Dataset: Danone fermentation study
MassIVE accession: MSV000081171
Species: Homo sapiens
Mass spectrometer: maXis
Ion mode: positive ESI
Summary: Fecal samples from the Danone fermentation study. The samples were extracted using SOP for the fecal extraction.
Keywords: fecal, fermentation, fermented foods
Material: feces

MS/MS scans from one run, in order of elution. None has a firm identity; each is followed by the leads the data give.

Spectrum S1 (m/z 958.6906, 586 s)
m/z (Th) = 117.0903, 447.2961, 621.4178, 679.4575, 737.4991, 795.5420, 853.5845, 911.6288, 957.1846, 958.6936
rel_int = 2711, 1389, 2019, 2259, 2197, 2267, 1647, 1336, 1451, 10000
Low-mass fragments fit 117.0903 C6H13O2+. No formula scored well. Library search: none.

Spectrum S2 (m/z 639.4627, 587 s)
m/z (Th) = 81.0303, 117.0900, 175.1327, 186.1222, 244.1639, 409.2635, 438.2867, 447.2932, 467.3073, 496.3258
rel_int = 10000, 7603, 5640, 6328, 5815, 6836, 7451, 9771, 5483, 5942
Low-mass fragments fit 117.0900 C6H13O2+. No formula scored well. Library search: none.

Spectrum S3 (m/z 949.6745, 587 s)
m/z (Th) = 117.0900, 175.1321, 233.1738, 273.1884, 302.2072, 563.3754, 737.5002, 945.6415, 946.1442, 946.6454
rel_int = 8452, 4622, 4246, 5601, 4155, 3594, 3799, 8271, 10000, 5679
Low-mass fragments fit 117.0900 C6H13O2+. No formula scored well. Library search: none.

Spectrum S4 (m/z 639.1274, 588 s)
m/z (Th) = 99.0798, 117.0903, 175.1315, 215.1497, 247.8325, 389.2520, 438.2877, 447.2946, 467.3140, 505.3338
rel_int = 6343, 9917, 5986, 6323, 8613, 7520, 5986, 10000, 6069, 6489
Low-mass fragments fit 117.0903 C6H13O2+, 99.0798 C6H11O+. No formula scored well. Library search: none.

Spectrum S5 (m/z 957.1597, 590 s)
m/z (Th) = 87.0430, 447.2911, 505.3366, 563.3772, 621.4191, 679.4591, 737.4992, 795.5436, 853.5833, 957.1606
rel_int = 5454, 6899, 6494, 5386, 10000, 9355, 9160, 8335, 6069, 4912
Low-mass fragments fit 87.0430 C4H7O2+. No formula scored well. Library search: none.

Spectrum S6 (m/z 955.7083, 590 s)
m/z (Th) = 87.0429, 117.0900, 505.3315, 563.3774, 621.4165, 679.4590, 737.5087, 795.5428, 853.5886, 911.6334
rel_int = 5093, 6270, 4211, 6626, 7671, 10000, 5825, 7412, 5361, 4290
Low-mass fragments fit 117.0900 C6H13O2+, 87.0429 C4H7O2+. No formula scored well. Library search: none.

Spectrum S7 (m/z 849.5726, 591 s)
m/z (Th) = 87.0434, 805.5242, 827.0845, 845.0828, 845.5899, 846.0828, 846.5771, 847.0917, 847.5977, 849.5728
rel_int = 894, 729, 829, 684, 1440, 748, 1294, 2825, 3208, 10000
Low-mass fragments fit 87.0434 C4H7O2+. No formula scored well. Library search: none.

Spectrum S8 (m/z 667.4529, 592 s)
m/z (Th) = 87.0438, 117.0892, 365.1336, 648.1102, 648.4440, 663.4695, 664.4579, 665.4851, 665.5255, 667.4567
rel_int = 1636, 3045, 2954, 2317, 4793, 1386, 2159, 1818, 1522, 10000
Low-mass fragments fit 87.0438 C4H7O2+. No formula scored well. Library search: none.

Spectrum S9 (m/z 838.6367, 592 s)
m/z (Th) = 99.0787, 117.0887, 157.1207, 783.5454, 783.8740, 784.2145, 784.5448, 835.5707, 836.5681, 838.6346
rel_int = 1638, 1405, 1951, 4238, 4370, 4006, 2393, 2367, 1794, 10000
Composition C46H89NNaO10+; not identified further. Another ion of the same compound would help confirm this. Much of the strong signal is not assigned to this ion.

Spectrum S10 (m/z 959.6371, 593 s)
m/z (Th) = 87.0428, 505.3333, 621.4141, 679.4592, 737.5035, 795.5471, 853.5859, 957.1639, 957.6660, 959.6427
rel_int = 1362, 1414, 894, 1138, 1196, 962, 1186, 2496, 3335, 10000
Low-mass fragments fit 87.0428 C4H7O2+. No formula scored well. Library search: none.

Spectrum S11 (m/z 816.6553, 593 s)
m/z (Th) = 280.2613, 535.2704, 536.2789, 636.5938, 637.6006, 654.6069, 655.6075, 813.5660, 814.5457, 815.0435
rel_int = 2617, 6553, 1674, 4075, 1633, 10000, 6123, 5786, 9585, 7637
Tentative composition C46H90NO10+. A better scan would help confirm this.

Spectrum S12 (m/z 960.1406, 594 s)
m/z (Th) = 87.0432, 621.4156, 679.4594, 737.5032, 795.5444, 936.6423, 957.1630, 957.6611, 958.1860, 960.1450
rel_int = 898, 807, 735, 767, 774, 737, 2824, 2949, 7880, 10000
Low-mass fragments fit 87.0432 C4H7O2+. No formula scored well. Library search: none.

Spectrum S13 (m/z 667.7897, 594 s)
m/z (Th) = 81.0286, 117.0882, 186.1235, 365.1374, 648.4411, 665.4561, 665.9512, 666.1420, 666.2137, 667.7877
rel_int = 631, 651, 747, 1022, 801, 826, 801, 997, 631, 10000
Likely inorganic or metal-containing ion. A better scan would help confirm this.

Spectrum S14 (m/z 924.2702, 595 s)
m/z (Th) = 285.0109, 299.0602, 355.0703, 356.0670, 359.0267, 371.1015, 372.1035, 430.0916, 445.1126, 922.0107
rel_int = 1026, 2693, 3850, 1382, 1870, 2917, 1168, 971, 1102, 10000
Likely siloxane background ion.

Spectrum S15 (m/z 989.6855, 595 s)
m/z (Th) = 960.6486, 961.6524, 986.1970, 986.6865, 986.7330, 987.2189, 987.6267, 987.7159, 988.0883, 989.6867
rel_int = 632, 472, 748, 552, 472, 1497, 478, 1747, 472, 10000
No formula scored well. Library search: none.

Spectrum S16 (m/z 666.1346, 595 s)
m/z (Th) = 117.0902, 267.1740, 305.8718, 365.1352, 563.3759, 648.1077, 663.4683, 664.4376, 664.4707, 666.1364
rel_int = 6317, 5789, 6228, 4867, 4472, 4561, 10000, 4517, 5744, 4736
Tentative composition C21H30N7O14P2+. A better scan would help confirm this.

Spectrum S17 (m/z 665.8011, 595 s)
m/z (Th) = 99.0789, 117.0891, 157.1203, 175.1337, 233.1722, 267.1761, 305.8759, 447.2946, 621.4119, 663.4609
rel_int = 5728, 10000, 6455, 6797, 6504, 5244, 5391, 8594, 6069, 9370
Likely inorganic or metal-containing ion. A better scan would help confirm this.

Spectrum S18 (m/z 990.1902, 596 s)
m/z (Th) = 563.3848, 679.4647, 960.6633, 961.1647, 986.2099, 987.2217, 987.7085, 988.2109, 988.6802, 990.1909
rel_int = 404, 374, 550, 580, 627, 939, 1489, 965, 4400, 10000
No formula scored well. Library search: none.

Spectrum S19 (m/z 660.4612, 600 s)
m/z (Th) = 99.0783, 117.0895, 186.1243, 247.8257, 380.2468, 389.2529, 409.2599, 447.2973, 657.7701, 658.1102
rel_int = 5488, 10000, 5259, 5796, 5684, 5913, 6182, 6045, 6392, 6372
No formula scored well. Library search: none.

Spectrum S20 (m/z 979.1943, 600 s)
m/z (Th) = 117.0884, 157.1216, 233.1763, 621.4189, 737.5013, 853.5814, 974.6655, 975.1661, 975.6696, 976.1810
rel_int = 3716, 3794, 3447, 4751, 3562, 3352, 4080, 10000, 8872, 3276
Low-mass fragments fit 157.1216 C9H17O2+. No formula scored well. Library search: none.

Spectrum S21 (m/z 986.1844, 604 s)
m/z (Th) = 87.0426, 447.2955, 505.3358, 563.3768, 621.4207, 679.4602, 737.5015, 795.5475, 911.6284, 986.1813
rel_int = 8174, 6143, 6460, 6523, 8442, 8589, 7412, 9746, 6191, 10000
Low-mass fragments fit 87.0426 C4H7O2+. No formula scored well. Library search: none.

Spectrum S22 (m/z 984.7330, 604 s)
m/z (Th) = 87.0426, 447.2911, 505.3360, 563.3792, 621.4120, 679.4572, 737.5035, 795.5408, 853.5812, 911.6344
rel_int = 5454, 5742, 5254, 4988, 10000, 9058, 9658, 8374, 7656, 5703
Low-mass fragments fit 87.0426 C4H7O2+. No formula scored well. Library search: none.

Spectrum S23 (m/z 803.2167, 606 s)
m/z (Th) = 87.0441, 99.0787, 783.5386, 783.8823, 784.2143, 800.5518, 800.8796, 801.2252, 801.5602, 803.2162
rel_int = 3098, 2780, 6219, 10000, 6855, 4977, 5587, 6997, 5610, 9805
Low-mass fragments fit 87.0441 C4H7O2+. No formula scored well. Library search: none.

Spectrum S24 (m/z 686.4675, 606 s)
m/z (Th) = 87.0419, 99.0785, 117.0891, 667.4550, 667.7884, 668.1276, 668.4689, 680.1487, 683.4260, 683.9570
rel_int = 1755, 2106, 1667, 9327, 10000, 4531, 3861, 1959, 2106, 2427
Tentative composition C34H64N5O9+. A better scan would help confirm this.

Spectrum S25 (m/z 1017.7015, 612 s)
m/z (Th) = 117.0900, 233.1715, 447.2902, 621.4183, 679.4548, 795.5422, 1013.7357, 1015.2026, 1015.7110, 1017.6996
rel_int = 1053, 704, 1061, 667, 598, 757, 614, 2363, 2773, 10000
Low-mass fragments fit 117.0900 C6H13O2+. No formula scored well. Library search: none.

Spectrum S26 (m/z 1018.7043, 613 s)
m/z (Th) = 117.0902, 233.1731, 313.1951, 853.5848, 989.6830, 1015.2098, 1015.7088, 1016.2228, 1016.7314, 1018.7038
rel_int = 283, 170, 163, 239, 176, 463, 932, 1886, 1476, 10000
Low-mass fragments fit 117.0902 C6H13O2+. No formula scored well. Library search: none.

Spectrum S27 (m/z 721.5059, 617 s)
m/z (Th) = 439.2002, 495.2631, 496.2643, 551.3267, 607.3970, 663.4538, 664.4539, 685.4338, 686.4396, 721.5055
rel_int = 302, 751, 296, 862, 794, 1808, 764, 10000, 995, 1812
Tentative composition C44H70N2O4P+. Another ion of the same compound would help confirm this. Much of the strong signal is not assigned to this ion.

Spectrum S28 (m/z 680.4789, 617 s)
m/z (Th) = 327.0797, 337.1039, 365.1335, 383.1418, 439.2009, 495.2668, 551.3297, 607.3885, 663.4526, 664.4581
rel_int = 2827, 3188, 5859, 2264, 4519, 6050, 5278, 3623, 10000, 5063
Tentative composition C42H67NO4P+.

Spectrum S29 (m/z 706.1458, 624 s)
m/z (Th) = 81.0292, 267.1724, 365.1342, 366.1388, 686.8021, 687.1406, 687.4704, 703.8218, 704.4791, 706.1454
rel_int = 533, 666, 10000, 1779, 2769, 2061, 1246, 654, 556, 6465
Formula candidates: C27H31F2N3O15P+ (score 1.00, explains 57%). If right, neutral C27H30F2N3O15P, [M+H]+. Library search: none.

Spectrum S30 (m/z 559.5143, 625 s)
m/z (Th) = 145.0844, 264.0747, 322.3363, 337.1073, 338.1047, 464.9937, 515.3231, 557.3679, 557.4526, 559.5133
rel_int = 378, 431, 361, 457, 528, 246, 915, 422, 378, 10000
Tentative composition C34H68N2NaO2+. Another ion of the same compound would help confirm this.

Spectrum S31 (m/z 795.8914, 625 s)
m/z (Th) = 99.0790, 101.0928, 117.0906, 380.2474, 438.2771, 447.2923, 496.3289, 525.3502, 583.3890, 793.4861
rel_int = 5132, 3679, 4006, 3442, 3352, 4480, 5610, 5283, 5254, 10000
Low-mass fragments fit 117.0906 C6H13O2+. No formula scored well. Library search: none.

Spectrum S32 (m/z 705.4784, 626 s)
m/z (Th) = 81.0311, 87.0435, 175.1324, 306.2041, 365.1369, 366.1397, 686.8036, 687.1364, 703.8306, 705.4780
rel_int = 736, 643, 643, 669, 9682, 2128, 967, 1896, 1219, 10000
Low-mass fragments fit 87.0435 C4H7O2+. No formula scored well. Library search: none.

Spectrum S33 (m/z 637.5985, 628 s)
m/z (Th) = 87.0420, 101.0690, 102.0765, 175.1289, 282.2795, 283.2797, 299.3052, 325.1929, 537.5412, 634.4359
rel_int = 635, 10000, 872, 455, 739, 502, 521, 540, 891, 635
Likely inorganic or metal-containing ion. A better scan would help confirm this.

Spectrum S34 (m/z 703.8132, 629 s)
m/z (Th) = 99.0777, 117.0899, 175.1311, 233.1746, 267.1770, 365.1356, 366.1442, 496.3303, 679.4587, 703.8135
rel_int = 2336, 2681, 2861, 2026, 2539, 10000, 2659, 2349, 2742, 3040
No formula scored well. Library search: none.
